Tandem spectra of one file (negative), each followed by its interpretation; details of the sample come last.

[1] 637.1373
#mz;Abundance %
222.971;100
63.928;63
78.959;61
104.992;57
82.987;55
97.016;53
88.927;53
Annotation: Likely inorganic or metal-containing ion.

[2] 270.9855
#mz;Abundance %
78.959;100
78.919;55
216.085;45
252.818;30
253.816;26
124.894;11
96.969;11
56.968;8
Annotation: Tentative composition C6H8O10P-. Some main peaks are unassigned, so the spectrum may be mixed.

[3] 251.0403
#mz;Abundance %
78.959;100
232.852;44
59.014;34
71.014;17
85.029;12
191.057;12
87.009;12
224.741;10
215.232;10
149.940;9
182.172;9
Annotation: The ion is C8H11O9-. This ion alone may not settle the call. Some main peaks are unassigned, so the spectrum may be mixed.

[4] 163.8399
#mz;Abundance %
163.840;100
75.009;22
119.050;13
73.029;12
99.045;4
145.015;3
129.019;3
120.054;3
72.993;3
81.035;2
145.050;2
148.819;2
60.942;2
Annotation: No annotation.

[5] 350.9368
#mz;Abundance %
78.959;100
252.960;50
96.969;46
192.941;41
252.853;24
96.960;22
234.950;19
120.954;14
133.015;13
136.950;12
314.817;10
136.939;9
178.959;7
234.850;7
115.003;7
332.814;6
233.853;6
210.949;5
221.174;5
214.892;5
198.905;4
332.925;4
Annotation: Likely inorganic or metal-containing ion.

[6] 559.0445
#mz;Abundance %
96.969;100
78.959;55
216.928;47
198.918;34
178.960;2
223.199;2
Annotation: Likely inorganic or metal-containing ion.

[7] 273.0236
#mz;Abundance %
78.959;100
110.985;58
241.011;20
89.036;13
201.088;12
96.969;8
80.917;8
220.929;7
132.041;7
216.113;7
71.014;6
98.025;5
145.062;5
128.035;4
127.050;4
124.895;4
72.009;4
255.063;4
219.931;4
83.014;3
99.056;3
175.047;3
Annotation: Small ions: 98.025 C4H4NO2-, 71.014 C3H3O2-.

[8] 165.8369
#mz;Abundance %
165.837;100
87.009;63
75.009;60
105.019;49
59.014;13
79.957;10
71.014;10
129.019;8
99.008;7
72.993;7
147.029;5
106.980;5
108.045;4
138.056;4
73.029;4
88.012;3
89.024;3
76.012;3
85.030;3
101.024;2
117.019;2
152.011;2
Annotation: No confident match or formula.
